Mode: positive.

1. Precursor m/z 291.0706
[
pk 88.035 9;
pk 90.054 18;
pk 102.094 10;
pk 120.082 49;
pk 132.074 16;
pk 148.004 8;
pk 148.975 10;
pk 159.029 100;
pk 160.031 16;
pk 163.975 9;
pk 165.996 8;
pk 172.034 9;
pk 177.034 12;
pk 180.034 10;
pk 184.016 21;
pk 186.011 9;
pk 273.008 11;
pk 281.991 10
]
Tentatively Inosine, O=c1nc[nH]c2c1ncn2C1OC(CO)C(O)C1O (C10H12N4O5, [M+Na]+). Likely class: Purine nucleosides. This scan alone may not settle the call. It comes off at 0.5 min.
Peaks:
186.011 C3H5N3NaO5+
120.082 C8H10N+
90.054 C3H8NO2+
Structure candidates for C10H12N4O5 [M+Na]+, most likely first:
69% Inosine, O=c1nc[nH]c2c1ncn2C1OC(CO)C(O)C1O
4% Allopurinol riboside, OCC1OC(n2ncc3c(O)ncnc32)C(O)C1O
27% other

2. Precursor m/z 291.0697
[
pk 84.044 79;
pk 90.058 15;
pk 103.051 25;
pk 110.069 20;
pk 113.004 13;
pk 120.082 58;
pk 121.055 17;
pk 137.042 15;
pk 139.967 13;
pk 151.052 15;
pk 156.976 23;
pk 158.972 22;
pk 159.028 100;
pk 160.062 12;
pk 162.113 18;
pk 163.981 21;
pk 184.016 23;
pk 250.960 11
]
Tentatively Inosine, O=c1nc[nH]c2c1ncn2C1OC(CO)C(O)C1O (C10H12N4O5, [M+Na]+). This scan alone may not settle the call. It comes off at 0.5 min.
Peaks:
160.062 C6H10NO4+
120.082 C8H10N+
84.044 C4H6NO+
Structure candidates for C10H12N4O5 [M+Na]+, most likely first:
68% Inosine, O=c1nc[nH]c2c1ncn2C1OC(CO)C(O)C1O
3% Allopurinol riboside, OCC1OC(n2ncc3c(O)ncnc32)C(O)C1O
29% other

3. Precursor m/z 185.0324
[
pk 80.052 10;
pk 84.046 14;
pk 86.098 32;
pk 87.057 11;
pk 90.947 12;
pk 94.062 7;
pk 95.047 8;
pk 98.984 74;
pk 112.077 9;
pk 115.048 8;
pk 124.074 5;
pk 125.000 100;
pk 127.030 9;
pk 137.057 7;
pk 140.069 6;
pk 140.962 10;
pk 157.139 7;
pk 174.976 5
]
Tentatively Glutamine, NC(=O)CCC(N)C(=O)O (C5H10N2O3, [M+K]+). Another ion of the same compound would help confirm this. It comes off at 0.5 min.
Peaks:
125.000 C4H6KO2+ (loss of CH4N2O)
98.984 C2H4KO2+ (loss of C3H6N2O)
87.057 C3H7N2O+ (loss of C2H3KO2)
84.046 C4H6NO+

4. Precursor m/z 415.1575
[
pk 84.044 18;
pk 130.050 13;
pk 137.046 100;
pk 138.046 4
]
By mass alone: 130.050 C5H8NO3+, 84.044 C4H6NO+. It comes off at 0.5 min.

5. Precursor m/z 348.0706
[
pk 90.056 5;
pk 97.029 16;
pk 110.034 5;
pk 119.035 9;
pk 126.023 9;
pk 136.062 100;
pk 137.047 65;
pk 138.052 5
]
[M+H]+ of C10H14N5O7P, probably adenosine 5'-monophosphate, Nc1ncnc2c1ncn2C1OC(COP(=O)(O)O)C(O)C1O. Likely class: Purine nucleotides. It comes off at 0.5 min.
Peaks:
110.034 C4H4N3O+
97.029 C5H5O2+
90.056 C3H8NO2+
Structure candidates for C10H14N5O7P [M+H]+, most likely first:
77% adenosine 5'-monophosphate, Nc1ncnc2c1ncn2C1OC(COP(=O)(O)O)C(O)C1O
3% 3'-AMP, Nc1ncnc2c1ncn2C1OC(CO)C(OP(=O)(O)O)C1O
20% other

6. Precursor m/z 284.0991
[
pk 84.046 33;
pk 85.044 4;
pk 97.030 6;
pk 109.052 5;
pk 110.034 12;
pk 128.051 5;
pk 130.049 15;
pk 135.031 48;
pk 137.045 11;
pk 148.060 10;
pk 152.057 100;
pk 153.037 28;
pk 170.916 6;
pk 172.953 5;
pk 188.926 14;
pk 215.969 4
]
[M+H]+ of C10H13N5O5; a weak lead is Guanosine, Nc1nc2c(ncn2C2OC(CO)C(O)C2O)c(=O)[nH]1 or something close to it. Likely class: Purine nucleosides. It comes off at 0.6 min.
Peaks:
152.057 C5H6N5O+
148.060 C5H10NO4+
135.031 C5H3N4O+
130.049 C5H8NO3+
110.034 C4H4N3O+
84.046 C4H6NO+

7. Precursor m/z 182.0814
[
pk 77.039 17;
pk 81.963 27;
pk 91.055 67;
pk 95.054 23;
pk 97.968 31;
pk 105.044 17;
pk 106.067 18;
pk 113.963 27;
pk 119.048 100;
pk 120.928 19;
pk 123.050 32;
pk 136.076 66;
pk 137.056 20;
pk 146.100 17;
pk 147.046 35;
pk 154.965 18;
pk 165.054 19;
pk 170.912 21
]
Ion formula C9H12NO3+; adduct and structure open. Much of the strong signal is not assigned to this ion. It comes off at 0.6 min.

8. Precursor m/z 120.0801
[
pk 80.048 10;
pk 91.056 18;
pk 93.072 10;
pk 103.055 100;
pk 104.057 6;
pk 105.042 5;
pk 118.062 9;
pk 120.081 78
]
Ion formula C8H10N+; adduct and structure open. This scan alone may not settle the call. It comes off at 0.6 min.
Peaks:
120.081 precursor
103.055 C8H7+ (loss of NH3)
80.048 C5H6N+ (loss of C3H4)

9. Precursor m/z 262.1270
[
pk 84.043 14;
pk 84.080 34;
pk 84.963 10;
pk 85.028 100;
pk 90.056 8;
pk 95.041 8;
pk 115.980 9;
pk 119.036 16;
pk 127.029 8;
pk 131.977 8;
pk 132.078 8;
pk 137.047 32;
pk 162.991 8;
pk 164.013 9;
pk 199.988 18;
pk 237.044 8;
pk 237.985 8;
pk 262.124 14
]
A weak lead: CAR 4:1;O2, C11H19NO6, [M+H]+. This scan alone may not settle the call. It comes off at 0.6 min.
Peaks:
90.056 C3H8NO2+
85.028 C4H5O2+
84.080 C5H10N+
84.043 C4H6NO+

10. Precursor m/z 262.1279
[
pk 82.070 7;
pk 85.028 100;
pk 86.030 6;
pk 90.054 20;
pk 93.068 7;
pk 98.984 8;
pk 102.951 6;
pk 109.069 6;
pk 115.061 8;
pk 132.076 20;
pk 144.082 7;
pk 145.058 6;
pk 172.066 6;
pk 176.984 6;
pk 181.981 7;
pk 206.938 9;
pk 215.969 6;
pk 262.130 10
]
A weak lead: CAR 4:1;O2, C11H19NO6, [M+H]+. This scan alone may not settle the call. It comes off at 0.6 min.
Peaks:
262.130 precursor
90.054 C3H8NO2+
85.028 C4H5O2+

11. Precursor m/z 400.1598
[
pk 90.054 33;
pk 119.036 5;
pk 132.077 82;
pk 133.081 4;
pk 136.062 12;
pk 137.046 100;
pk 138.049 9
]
By mass alone: 90.054 C3H8NO2+. Ranked ion formulas (unconfirmed): C19H30NO4S2+, score 0.10. It comes off at 0.6 min.

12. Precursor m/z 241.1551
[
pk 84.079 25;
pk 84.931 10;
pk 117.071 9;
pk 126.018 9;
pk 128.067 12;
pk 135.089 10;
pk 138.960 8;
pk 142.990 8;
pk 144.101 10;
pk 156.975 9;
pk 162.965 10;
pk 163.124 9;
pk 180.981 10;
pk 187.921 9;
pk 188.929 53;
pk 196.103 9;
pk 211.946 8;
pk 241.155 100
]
Best ion formula, uncertain: C12H21N2O3+. This scan alone may not settle the call. It comes off at 0.6 min.

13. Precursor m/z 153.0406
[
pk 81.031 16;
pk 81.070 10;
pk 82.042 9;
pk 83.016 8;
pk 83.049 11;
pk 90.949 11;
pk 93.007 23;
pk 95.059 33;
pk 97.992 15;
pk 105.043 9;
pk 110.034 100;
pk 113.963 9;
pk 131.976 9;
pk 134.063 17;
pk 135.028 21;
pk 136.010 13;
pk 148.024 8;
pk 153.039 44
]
C5H5N4O2+; most likely C5H4N4O2 as [M+H]+. No structure assigned. It comes off at 0.7 min.

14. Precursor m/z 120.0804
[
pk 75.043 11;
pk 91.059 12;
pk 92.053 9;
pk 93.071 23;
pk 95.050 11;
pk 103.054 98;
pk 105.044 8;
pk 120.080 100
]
Ion formula C8H10N+; adduct and structure open. This scan alone may not settle the call. It comes off at 0.7 min.
Peaks:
120.080 precursor
103.054 C8H7+ (loss of NH3)
93.071 C7H9+ (loss of HCN)

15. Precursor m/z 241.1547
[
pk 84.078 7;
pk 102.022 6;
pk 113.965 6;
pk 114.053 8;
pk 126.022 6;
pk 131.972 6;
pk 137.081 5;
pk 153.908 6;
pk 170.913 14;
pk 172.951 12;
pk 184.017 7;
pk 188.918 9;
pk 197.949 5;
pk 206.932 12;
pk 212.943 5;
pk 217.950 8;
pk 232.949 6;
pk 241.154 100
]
Best ion formula, uncertain: C12H21N2O3+. This scan alone may not settle the call. It comes off at 0.7 min.

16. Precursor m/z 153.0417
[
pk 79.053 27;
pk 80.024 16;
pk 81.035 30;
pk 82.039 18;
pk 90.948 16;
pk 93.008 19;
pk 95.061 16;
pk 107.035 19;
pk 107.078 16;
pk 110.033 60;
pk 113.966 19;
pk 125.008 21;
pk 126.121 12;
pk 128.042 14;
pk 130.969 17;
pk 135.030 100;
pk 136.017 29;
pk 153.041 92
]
C5H5N4O2+; most likely C5H4N4O2 as [M+H]+. No structure assigned. It comes off at 0.7 min.

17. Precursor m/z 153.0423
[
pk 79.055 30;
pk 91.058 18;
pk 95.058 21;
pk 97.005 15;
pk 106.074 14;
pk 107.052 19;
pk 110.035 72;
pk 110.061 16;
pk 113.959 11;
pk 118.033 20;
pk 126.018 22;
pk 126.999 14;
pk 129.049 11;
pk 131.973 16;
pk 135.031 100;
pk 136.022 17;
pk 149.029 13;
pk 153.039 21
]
Best ion formula, uncertain: C5H5N4O2+. This scan alone may not settle the call. It comes off at 0.8 min.

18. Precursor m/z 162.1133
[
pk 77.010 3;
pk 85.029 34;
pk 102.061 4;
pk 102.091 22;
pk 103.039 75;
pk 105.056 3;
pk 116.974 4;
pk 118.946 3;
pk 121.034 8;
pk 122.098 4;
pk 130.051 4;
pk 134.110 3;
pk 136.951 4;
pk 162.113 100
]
Ion formula C7H16NO3+; adduct and structure open. This scan alone may not settle the call. It comes off at 0.8 min.
Peaks:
162.113 precursor
105.056 C4H9O3+ (loss of C3H7N)
103.039 C4H7O3+ (loss of C3H9N)
102.091 C5H12NO+ (loss of C2H4O2)
85.029 C4H5O2+ (loss of C3H11NO)

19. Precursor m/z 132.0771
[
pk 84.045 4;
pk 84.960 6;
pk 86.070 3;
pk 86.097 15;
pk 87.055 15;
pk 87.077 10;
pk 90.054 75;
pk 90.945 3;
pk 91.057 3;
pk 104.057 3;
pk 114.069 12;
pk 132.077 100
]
Tentatively Creatine, CN(CC(=O)O)C(=N)N (C4H9N3O2, [M+H]+). This scan alone may not settle the call. It comes off at 0.8 min.
Peaks:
132.077 precursor
90.054 C3H8NO2+ (loss of CH2N2)
87.055 C3H7N2O+ (loss of CH3NO)
86.070 C3H8N3+ (loss of CH2O2)
Structure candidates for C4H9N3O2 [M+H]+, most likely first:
62% Creatine, CN(CC(=O)O)C(=N)N
4% 2-carbamimidamidopropanoic acid, CC(NC(=N)N)C(=O)O
3% 2-[[(E)-aminomethylideneamino]-methylamino]acetic acid, CN(CC(=O)O)N=CN
31% other

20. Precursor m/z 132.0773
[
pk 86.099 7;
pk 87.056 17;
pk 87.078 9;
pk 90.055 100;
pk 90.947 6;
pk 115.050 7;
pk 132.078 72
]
[M+H]+ of C4H9N3O2, probably Creatine, CN(CC(=O)O)C(=N)N. Likely class: Carboxylic acids and derivatives. It comes off at 0.9 min.
Peaks:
132.078 precursor
115.050 C4H7N2O2+ (loss of NH3)
90.055 C3H8NO2+ (loss of CH2N2)
87.056 C3H7N2O+ (loss of CH3NO)
Structure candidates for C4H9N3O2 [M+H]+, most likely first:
84% Creatine, CN(CC(=O)O)C(=N)N
16% other

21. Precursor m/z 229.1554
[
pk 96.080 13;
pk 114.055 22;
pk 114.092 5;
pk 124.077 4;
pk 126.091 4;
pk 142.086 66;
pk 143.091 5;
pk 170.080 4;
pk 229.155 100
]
Tentatively Tmap, CC(C(=O)N1CCCC1C(=O)[O-])[N+](C)(C)C (C11H21N2O3, [M]+). It comes off at 0.9 min.
Peaks:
229.155 precursor
170.080 C8H12NO3+ (loss of C3H9N)
142.086 C7H12NO2+ (loss of C4H9NO)
126.091 C7H12NO+
124.077 C7H10NO+
114.092 C6H12NO+
114.055 C5H8NO2+
96.080 C6H10N+
Structure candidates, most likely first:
66% Tmap, CC(C(=O)N1CCCC1C(=O)[O-])[N+](C)(C)C as [M]+
3% C[N+](C)(C)CCC(=O)N1CCCC1C(=O)O as [M]+ (in silico)
31% other

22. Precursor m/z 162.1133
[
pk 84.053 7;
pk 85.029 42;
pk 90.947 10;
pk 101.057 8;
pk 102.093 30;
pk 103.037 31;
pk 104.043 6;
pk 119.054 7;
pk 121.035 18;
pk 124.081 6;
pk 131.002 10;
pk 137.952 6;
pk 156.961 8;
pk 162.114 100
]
Ion formula C7H16NO3+; adduct and structure open. This scan alone may not settle the call. It comes off at 0.9 min.

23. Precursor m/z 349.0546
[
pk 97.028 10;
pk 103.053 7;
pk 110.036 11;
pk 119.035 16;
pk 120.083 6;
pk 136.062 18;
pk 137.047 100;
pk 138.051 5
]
Likely Inosine-5'-monophosphate, O=c1nc[nH]c2c1ncn2C1OC(COP(=O)(O)O)C(O)C1O or a close isomer (C10H13N4O8P, [M+H]+). It comes off at 0.9 min.
Peaks:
119.035 C5H3N4+
103.053 C8H7+
97.028 C5H5O2+
Structure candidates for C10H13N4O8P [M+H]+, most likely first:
48% Inosine-5'-monophosphate, O=c1nc[nH]c2c1ncn2C1OC(COP(=O)(O)O)C(O)C1O
7% Inosine 2'-phosphate, O=c1nc[nH]c2c1ncn2C1OC(CO)C(O)C1OP(=O)(O)O
4% inosine 3'-monophosphate, O=P(O)(O)OC1C(CO)OC(n2cnc3c(O)ncnc32)C1O
3% O=P(O)(O)OCC1OC(Oc2ncnc3nc[nH]c23)C(O)C1O
38% other

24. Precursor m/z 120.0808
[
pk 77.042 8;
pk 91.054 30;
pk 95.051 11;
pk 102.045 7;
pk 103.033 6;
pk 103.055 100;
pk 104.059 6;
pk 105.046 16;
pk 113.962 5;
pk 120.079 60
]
Neutral losses: NH3 to 103.055. Ranked ion formulas (unconfirmed): C8H10N+, score 0.95. Assuming C8H10N+: fragments: 103.055 C8H7+, 91.054 C7H7+. It comes off at 0.9 min.

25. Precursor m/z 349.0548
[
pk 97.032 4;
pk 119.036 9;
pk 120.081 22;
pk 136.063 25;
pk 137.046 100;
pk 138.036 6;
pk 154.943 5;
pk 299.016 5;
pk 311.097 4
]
Tentatively Inosine-5'-monophosphate, O=c1nc[nH]c2c1ncn2C1OC(COP(=O)(O)O)C(O)C1O (C10H13N4O8P, [M+H]+). It comes off at 1.0 min.
Peaks:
299.016 C9H8N4O6P+ (loss of CH6O2)
137.046 C5H5N4O+
120.081 C8H10N+
Structure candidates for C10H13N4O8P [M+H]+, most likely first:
56% Inosine-5'-monophosphate, O=c1nc[nH]c2c1ncn2C1OC(COP(=O)(O)O)C(O)C1O
7% inosine 3'-monophosphate, O=P(O)(O)OC1C(CO)OC(n2cnc3c(O)ncnc32)C1O
5% O=P(O)(O)OCC1OC(n2cnc3nc(O)ncc32)C(O)C1O
5% Inosine 2'-phosphate, O=c1nc[nH]c2c1ncn2C1OC(CO)C(O)C1OP(=O)(O)O
27% other

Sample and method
Sample origin: Mus musculus
Mass spectrometer: maXis
Preparation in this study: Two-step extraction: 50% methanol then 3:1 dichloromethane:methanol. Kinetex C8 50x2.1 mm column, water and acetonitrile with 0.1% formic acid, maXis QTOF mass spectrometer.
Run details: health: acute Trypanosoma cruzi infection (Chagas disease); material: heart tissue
Title: Heart sections from Trypanosoma cruzi-infected mice
